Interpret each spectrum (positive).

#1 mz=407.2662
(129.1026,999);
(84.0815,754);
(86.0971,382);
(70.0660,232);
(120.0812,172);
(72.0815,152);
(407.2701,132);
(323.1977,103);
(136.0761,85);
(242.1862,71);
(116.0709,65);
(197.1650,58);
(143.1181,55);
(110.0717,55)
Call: Ion C21H35N4O4+, likely [M+H]+ of C21H34N4O4; structure open. Likely class: Polypeptides. RT = 2.3 min.
Ranked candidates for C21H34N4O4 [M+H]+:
- Lys-Leu-Phe, CC(C)CC(NC(=O)C(N)CCCCN)C(=O)NC(Cc1ccccc1)C(=O)O (17%)
- Lys-Ile-Phe, CCC(C)C(NC(=O)C(N)CCCCN)C(=O)NC(Cc1ccccc1)C(=O)O (12%)
- Leu-Lys-Phe, CC(C)CC(N)C(=O)NC(CCCCN)C(=O)NC(Cc1ccccc1)C(=O)O (5%)
- something else (66%)
Annotated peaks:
- m/z 70.0660 C4H8N+
- m/z 72.0815 C4H10N+
- m/z 84.0815 C5H10N+
- m/z 86.0971 C5H12N+
- m/z 110.0717 C5H8N3+
- m/z 116.0709 C5H10NO2+
- m/z 120.0812 C8H10N+
- m/z 129.1026 C6H13N2O+
- m/z 136.0761 C8H10NO+
- m/z 143.1181 C7H15N2O+
- m/z 197.1650 C11H21N2O+
- m/z 242.1862 C12H24N3O2+
- m/z 323.1977 C17H27N2O4+
- m/z 407.2701 precursor

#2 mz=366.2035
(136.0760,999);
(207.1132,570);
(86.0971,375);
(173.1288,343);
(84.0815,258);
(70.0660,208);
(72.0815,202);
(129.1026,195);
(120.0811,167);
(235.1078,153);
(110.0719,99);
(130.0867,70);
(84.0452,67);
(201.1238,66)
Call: [M+H]+ of C18H27N3O5; a weak lead is Ala-Tyr-Ile, CCC(C)C(NC(=O)C(Cc1ccc(O)cc1)NC(=O)C(C)N)C(=O)O or something close to it. RT = 2.3 min.
Annotated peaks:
- m/z 70.0660 C4H8N+
- m/z 72.0815 C4H10N+
- m/z 84.0452 C4H6NO+
- m/z 84.0815 C5H10N+
- m/z 86.0971 C5H12N+
- m/z 110.0719 C5H8N3+
- m/z 120.0811 C8H10N+
- m/z 129.1026 C6H13N2O+
- m/z 130.0867 C6H12NO2+
- m/z 136.0760 C8H10NO+
- m/z 173.1288 C8H17N2O2+
- m/z 201.1238 C9H17N2O3+
- m/z 207.1132 C11H15N2O2+
- m/z 235.1078 C12H15N2O3+

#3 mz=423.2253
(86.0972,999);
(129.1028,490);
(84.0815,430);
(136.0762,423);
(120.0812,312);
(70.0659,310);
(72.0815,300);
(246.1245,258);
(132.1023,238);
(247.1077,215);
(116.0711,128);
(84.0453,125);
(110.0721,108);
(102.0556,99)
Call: [M+H]+ of C20H30N4O6; a weak lead is Gln-Tyr-Ile, CCC(C)C(NC(=O)C(Cc1ccc(O)cc1)NC(=O)C(N)CCC(N)=O)C(=O)O or something close to it. Likely class: Polypeptides. RT = 2.3 min.
Ranked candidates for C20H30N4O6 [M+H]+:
- Gln-Tyr-Leu, CC(C)CC(NC(=O)C(Cc1ccc(O)cc1)NC(=O)C(N)CCC(N)=O)C(=O)O (17%)
- Gln-Tyr-Ile, CCC(C)C(NC(=O)C(Cc1ccc(O)cc1)NC(=O)C(N)CCC(N)=O)C(=O)O (14%)
- something else (69%)
Annotated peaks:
- m/z 70.0659 C4H8N+
- m/z 72.0815 C4H10N+
- m/z 84.0453 C4H6NO+
- m/z 84.0815 C5H10N+
- m/z 86.0972 C5H12N+
- m/z 102.0556 C4H8NO2+
- m/z 110.0721 C5H8N3+
- m/z 116.0711 C5H10NO2+
- m/z 120.0812 C8H10N+
- m/z 129.1028 C6H13N2O+
- m/z 132.1023 C6H14NO2+
- m/z 136.0762 C8H10NO+
- m/z 246.1245 C13H16N3O2+
- m/z 247.1077 C13H15N2O3+

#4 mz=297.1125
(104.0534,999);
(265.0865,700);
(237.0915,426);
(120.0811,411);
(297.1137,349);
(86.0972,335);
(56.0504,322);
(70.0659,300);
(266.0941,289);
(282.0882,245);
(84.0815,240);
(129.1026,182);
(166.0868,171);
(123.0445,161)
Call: Mass differences fit CH4O to 265.0865, C2H4O2 to 237.0915. Candidate ion formulas, none certain: C10H21N2O6S+ (score 0.58, explains 87%). Top candidate: [M+H]+ of C10H20N2O6S. If C10H21N2O6S+: fragments: 265.0865 C9H17N2O5S+, 237.0915 C8H17N2O4S+, 166.0868 C9H12NO2+, 129.1026 C6H13N2O+, 123.0445 C7H7O2+, 120.0811 C8H10N+, 104.0534 C4H10NS+, 86.0972 C5H12N+, 84.0815 C5H10N+, 70.0659 C4H8N+, 56.0504 C3H6N+. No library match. RT = 2.3 min

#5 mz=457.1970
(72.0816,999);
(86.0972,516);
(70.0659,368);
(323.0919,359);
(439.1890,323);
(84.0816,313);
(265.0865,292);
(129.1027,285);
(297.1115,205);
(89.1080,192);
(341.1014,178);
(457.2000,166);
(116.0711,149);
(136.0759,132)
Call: Candidate ion formulas, none certain: C24H29N2O7+ (score 0.82, explains 84%). Top candidate: [M+H]+ of C24H28N2O7. If C24H29N2O7+: assigned ions: 439.1890 C24H27N2O6+, 323.0919 C19H15O5+, 265.0865 C17H13O3+, 136.0759 C8H10NO+, 129.1027 C6H13N2O+, 116.0711 C5H10NO2+, 89.1080 C4H13N2+, 86.0972 C5H12N+, 84.0816 C5H10N+, 72.0816 C4H10N+, 70.0659 C4H8N+. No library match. RT = 2.3 min

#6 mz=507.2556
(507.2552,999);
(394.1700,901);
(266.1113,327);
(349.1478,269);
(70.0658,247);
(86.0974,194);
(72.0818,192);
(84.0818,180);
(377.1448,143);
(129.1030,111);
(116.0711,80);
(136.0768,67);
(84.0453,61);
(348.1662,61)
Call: Ion C21H36N6NaO7+, likely [M+Na]+ of C21H36N6O7; structure open. Another ion of the same compound would help confirm this. RT = 2.2 min.
Annotated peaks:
- m/z 70.0658 C4H8N+
- m/z 72.0818 C4H10N+
- m/z 84.0453 C4H6NO+
- m/z 84.0818 C5H10N+
- m/z 86.0974 C5H12N+
- m/z 116.0711 C5H10NO2+
- m/z 129.1030 C6H13N2O+
- m/z 136.0768 C8H10NO+
- m/z 348.1662 C14H23N5NaO4+
- m/z 349.1478 C11H21N6O7+
- m/z 377.1448 C15H22N4NaO6+
- m/z 394.1700 C15H25N5NaO6+
- m/z 507.2552 precursor

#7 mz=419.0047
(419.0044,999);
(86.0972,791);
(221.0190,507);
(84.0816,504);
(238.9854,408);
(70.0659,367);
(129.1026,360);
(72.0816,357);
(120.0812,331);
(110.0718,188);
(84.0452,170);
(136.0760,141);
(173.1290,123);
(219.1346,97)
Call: By mass alone: 173.1290 C8H17N2O2+, 136.0760 C8H10NO+, 129.1026 C6H13N2O+, 120.0812 C8H10N+, 110.0718 C5H8N3+, 86.0972 C5H12N+, 84.0816 C5H10N+, 84.0452 C4H6NO+, 72.0816 C4H10N+, 70.0659 C4H8N+. Often a marker: 136.0760 (tyrosine immonium), 120.0812 (phenylalanine immonium), 110.0718 (histidine immonium); isomers are possible. Formula: undetermined. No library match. RT = 2.2 min

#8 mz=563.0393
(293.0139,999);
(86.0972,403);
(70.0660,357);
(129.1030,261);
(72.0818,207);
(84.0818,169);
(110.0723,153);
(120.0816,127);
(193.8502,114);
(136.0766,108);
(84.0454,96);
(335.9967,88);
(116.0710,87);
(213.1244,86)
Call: By mass alone: 136.0766 C8H10NO+, 129.1030 C6H13N2O+, 120.0816 C8H10N+, 116.0710 C5H10NO2+, 86.0972 C5H12N+. Often a marker: 86.0972 (leucine or isoleucine immonium); isomers are possible. Formula: undetermined. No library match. RT = 2.4 min

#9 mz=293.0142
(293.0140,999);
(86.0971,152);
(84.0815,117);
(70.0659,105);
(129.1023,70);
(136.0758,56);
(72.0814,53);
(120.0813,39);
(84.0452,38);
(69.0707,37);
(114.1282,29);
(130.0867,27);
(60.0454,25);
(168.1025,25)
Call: Ion formula C9H10N4NaO2S2+; adduct and structure open. Another ion of the same compound would help confirm this. RT = 2.3 min

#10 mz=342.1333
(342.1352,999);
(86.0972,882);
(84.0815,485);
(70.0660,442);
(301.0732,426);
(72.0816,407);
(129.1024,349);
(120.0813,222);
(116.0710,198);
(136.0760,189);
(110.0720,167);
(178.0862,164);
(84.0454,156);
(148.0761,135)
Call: By mass alone: 136.0760 C8H10NO+, 129.1024 C6H13N2O+, 120.0813 C8H10N+, 116.0710 C5H10NO2+, 110.0720 C5H8N3+, 86.0972 C5H12N+, 84.0815 C5H10N+, 72.0816 C4H10N+. Often a marker: 136.0760 (tyrosine immonium), 120.0813 (phenylalanine immonium), 110.0720 (histidine immonium); isomers are possible. Formula: undetermined. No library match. RT = 2.3 min

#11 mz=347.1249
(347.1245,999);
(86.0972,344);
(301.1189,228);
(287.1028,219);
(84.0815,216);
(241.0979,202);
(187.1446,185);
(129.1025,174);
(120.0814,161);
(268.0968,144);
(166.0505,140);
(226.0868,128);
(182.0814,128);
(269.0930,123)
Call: Ion formula probably C17H19N2O6+. RT = 2.4 min.
Annotated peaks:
- m/z 84.0815 C5H10N+
- m/z 86.0972 C5H12N+
- m/z 120.0814 C8H10N+
- m/z 129.1025 C6H13N2O+
- m/z 166.0505 C8H8NO3+
- m/z 182.0814 C9H12NO3+
- m/z 226.0868 C14H12NO2+
- m/z 241.0979 C14H13N2O2+
- m/z 268.0968 C16H14NO3+
- m/z 269.0930 C15H13N2O3+
- m/z 287.1028 C15H15N2O4+
- m/z 301.1189 C16H17N2O4+
- m/z 347.1245 precursor

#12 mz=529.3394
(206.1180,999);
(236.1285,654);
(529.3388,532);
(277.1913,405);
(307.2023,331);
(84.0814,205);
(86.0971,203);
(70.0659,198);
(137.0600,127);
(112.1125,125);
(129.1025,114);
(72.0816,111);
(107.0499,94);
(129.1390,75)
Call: Ion formula probably C29H45N4O5+. RT = 2.3 min.
Annotated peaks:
- m/z 70.0659 C4H8N+
- m/z 72.0816 C4H10N+
- m/z 84.0814 C5H10N+
- m/z 86.0971 C5H12N+
- m/z 107.0499 C7H7O+
- m/z 112.1125 C7H14N+
- m/z 129.1025 C6H13N2O+
- m/z 129.1390 C7H17N2+
- m/z 137.0600 C8H9O2+
- m/z 206.1180 C12H16NO2+
- m/z 236.1285 C13H18NO3+
- m/z 277.1913 C16H25N2O2+
- m/z 307.2023 C17H27N2O3+
- m/z 529.3388 precursor

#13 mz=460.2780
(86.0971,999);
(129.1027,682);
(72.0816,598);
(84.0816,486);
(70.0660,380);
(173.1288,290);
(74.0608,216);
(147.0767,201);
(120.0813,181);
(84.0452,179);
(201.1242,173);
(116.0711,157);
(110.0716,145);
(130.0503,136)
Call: Ion C20H38N5O7+, likely [M+H]+ of C20H37N5O7; structure open. This scan alone may not settle the call. RT = 2.3 min.
Annotated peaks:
- m/z 70.0660 C4H8N+
- m/z 72.0816 C4H10N+
- m/z 74.0608 C3H8NO+
- m/z 84.0452 C4H6NO+
- m/z 84.0816 C5H10N+
- m/z 86.0971 C5H12N+
- m/z 110.0716 C5H8N3+
- m/z 116.0711 C5H10NO2+
- m/z 120.0813 C8H10N+
- m/z 129.1027 C6H13N2O+
- m/z 130.0503 C5H8NO3+
- m/z 147.0767 C5H11N2O3+
- m/z 173.1288 C8H17N2O2+
- m/z 201.1242 C9H17N2O3+

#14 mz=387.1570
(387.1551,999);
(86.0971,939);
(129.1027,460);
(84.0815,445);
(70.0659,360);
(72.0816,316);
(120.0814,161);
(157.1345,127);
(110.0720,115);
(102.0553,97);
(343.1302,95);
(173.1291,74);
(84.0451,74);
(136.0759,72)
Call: By mass alone: 173.1291 C8H17N2O2+, 157.1345 C8H17N2O+, 136.0759 C8H10NO+, 129.1027 C6H13N2O+, 120.0814 C8H10N+, 110.0720 C5H8N3+, 102.0553 C4H8NO2+, 86.0971 C5H12N+, 84.0815 C5H10N+, 84.0451 C4H6NO+, 72.0816 C4H10N+, 70.0659 C4H8N+. Often a marker: 120.0814 (phenylalanine immonium), 86.0971 (leucine or isoleucine immonium), 84.0815 (lysine or pipecolate immonium); isomers are possible. Candidate ion formulas, none certain: C20H23N2O6+ (score 0.23, explains 92%); C21H19N6O2+ (score 0.16, explains 90%). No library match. RT = 2.3 min

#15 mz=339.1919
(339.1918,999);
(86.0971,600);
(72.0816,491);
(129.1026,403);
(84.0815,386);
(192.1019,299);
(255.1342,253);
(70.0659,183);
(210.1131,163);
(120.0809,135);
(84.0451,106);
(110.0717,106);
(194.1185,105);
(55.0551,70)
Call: Ion C17H27N2O5+, likely [M+H]+ of C17H26N2O5; structure open. This scan alone may not settle the call. RT = 2.3 min.
Annotated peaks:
- m/z 55.0551 C4H7+
- m/z 70.0659 C4H8N+
- m/z 72.0816 C4H10N+
- m/z 84.0451 C4H6NO+
- m/z 84.0815 C5H10N+
- m/z 86.0971 C5H12N+
- m/z 120.0809 C8H10N+
- m/z 129.1026 C6H13N2O+
- m/z 192.1019 C11H14NO2+
- m/z 194.1185 C11H16NO2+
- m/z 210.1131 C11H16NO3+
- m/z 255.1342 C12H19N2O4+
- m/z 339.1918 precursor

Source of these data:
Organism or sample type: Homo sapiens
MS platform: Q Exactive
Method: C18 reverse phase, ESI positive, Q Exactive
Treatment: anti-inflammatory diet
Extract: methanol-water (1:1)
Time: visit T2
Clinical group: rheumatoid arthritis
Material: feces
Study: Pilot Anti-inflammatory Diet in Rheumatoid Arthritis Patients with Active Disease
